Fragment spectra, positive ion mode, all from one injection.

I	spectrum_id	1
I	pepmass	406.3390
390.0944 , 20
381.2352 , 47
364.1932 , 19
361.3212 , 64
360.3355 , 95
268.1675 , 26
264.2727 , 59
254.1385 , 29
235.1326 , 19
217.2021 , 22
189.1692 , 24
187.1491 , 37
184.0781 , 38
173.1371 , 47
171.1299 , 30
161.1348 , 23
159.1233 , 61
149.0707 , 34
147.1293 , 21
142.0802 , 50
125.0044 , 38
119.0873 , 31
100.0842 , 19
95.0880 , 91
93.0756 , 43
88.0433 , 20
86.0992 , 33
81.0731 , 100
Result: Not annotated. It comes off at 11.9 min.

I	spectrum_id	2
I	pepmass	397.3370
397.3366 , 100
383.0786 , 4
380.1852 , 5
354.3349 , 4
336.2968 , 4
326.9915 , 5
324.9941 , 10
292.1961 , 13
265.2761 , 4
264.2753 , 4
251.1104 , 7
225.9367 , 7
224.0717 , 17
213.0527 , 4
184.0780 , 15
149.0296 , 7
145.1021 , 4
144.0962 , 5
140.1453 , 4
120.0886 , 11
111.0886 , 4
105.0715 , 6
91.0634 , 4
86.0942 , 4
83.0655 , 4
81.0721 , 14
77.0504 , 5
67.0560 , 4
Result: Low-mass fragments fit 145.1021 C11H13+. It comes off at 12.1 min.

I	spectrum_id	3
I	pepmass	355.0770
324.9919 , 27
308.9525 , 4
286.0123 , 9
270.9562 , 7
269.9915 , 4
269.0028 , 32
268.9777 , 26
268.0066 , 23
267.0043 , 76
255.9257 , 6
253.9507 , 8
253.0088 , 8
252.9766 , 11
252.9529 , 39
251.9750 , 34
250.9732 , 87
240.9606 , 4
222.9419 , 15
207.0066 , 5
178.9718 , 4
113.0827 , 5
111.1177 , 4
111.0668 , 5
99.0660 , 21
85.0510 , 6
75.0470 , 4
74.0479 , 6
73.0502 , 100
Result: Reads as inorganic or metal-containing ion. Confidence 0.80. It comes off at 12.2 min.

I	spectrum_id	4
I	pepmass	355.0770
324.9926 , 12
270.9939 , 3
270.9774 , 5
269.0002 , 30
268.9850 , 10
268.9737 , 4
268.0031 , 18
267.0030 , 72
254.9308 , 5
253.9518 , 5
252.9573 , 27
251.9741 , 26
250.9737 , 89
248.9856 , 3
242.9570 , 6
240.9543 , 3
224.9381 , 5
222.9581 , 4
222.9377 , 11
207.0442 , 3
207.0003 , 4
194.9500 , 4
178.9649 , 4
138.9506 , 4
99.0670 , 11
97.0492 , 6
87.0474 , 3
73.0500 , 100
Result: Reads as inorganic or metal-containing ion. Confidence 0.80. It comes off at 12.2 min.

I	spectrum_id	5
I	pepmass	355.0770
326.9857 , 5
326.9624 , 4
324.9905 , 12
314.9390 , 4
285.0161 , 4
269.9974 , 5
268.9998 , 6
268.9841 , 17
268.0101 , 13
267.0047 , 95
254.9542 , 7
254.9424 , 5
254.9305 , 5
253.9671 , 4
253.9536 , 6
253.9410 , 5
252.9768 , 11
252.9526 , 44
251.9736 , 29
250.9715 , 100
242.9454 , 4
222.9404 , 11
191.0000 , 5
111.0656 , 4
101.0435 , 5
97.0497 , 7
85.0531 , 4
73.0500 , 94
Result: Reads as inorganic or metal-containing ion. Confidence 0.80. It comes off at 12.2 min.

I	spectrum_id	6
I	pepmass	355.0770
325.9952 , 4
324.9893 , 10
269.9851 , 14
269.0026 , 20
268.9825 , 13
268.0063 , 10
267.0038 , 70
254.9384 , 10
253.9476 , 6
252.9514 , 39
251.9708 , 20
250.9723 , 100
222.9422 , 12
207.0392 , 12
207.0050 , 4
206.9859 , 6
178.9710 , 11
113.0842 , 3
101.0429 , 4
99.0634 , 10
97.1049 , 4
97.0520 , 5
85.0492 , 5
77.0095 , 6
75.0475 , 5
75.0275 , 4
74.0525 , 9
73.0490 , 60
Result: Reads as inorganic or metal-containing ion. Confidence 0.80. It comes off at 12.2 min.

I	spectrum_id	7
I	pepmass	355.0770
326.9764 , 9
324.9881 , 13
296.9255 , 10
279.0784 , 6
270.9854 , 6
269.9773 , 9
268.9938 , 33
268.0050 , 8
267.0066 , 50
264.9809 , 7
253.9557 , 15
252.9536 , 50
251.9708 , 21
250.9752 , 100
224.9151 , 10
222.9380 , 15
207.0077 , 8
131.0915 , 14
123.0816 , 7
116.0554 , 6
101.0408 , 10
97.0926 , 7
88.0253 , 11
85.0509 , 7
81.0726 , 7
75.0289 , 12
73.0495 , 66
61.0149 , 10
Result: Reads as inorganic or metal-containing ion. Confidence 0.80. It comes off at 12.2 min.

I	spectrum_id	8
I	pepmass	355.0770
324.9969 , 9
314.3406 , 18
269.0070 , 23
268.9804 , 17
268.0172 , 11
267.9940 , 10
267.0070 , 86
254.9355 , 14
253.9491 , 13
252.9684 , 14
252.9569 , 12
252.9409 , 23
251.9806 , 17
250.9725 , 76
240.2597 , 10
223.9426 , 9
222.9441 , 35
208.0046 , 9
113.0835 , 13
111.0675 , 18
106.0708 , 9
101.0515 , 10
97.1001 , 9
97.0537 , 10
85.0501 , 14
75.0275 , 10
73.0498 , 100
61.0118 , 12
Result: Reads as inorganic or metal-containing ion. A better scan would help confirm this. Confidence 0.78. It comes off at 12.3 min.

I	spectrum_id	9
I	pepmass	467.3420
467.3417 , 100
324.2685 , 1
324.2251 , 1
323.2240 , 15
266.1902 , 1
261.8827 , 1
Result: Candidate ion formulas, none certain: C27H47O6+ 0.09. It comes off at 12.4 min.

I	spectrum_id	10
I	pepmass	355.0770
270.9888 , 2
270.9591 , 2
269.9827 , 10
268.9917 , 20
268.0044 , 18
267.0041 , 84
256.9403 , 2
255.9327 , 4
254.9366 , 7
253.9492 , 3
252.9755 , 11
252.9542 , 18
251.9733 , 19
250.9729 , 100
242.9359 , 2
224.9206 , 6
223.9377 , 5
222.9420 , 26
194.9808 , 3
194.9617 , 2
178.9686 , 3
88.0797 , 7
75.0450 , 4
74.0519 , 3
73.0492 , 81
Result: Reads as inorganic or metal-containing ion. Confidence 0.80. It comes off at 12.8 min.

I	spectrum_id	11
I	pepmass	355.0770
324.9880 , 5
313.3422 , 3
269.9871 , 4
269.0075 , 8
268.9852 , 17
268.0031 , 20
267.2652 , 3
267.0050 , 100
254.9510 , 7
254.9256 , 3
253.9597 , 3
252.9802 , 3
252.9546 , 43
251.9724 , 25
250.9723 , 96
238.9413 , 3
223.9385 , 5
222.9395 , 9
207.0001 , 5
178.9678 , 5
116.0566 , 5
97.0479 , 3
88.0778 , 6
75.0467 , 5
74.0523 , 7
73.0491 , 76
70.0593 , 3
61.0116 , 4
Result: Reads as inorganic or metal-containing ion. Confidence 0.80. It comes off at 12.9 min.

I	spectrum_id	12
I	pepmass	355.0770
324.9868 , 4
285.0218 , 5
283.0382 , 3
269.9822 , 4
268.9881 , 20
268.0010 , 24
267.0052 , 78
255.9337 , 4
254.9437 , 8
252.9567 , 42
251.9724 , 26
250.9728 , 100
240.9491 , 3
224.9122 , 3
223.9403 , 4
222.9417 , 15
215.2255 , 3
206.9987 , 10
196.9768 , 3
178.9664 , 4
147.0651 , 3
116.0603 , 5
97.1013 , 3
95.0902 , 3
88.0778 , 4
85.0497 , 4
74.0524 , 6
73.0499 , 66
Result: Reads as inorganic or metal-containing ion. Confidence 0.80. It comes off at 12.9 min.

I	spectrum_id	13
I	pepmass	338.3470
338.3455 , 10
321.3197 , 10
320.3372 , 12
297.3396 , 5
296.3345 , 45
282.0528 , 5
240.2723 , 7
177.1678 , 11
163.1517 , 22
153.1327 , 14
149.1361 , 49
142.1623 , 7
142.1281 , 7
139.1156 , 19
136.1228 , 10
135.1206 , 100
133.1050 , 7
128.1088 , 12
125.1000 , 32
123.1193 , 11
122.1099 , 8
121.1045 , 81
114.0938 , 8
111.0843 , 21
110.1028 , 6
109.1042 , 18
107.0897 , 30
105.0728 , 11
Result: C22H44NO+; most likely C22H43NO as [M+H]+. No structure assigned. Some main peaks are unassigned, so the spectrum may be mixed. It comes off at 13.0 min.

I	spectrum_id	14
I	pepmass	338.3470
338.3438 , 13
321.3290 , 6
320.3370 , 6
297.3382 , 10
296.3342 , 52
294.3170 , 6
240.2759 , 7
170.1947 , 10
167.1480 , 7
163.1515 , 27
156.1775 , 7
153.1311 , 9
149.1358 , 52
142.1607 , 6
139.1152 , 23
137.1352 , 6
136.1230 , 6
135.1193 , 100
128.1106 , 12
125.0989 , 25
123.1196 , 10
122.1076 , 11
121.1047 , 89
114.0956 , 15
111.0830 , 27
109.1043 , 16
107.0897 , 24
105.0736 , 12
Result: C22H44NO+; most likely C22H43NO as [M+H]+. No structure assigned. Some main peaks are unassigned, so the spectrum may be mixed. It comes off at 13.0 min.

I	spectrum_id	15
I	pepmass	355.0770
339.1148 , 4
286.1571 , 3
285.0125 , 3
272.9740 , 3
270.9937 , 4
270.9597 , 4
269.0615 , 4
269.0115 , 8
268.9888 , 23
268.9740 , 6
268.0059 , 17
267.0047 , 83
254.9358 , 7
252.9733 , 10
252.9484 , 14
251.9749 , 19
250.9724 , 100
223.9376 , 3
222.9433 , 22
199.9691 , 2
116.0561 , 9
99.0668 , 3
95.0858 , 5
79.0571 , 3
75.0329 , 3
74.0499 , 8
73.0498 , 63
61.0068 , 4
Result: Reads as inorganic or metal-containing ion. Confidence 0.80. It comes off at 13.1 min.

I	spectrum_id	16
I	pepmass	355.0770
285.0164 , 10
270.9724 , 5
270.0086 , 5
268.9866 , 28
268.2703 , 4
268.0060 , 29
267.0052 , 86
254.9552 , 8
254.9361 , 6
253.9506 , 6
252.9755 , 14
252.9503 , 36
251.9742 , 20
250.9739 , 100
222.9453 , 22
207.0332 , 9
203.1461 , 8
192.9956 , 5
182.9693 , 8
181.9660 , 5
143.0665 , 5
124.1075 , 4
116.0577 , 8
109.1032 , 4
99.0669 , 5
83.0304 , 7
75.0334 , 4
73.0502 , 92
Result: Reads as inorganic or metal-containing ion. Confidence 0.80. It comes off at 13.1 min.

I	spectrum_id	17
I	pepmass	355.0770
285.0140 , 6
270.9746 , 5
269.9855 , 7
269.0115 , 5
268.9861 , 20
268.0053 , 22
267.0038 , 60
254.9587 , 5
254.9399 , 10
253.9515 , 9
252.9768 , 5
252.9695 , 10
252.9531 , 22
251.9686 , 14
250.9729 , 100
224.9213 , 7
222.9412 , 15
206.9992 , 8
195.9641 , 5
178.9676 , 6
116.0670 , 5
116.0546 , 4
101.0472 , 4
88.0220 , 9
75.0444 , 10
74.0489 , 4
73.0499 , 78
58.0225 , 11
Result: Reads as inorganic or metal-containing ion. Confidence 0.80. It comes off at 13.1 min.

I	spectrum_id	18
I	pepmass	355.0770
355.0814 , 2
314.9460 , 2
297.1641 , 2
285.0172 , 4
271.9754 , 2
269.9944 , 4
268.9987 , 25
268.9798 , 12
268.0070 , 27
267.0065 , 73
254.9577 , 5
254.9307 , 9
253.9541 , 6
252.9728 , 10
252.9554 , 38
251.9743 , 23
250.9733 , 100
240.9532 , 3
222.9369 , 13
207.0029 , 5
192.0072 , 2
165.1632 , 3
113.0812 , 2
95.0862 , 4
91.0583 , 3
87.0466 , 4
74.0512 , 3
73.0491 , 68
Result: Reads as inorganic or metal-containing ion. Confidence 0.80. It comes off at 13.1 min.

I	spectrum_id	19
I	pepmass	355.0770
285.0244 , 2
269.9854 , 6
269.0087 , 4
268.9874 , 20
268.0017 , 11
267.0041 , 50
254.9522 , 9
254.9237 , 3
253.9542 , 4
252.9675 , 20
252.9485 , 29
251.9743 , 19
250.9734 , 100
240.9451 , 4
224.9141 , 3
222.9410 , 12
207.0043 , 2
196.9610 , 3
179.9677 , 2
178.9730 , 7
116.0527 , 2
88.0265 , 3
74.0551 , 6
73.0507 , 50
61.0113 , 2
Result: Reads as inorganic or metal-containing ion. Confidence 0.80. It comes off at 13.1 min.

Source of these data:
Source: Bacillus velezensis
Instrument: Xevo G2 Q-Tof
Preparation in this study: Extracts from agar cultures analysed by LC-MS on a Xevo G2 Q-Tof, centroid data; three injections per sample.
Treatment: monoculture (no co-culture partner)
Medium: LB
Data set: Cocultivos B. velezensis contra patogenos B. glumae, G. graminis y R. solani
Tags: coculture
Accession: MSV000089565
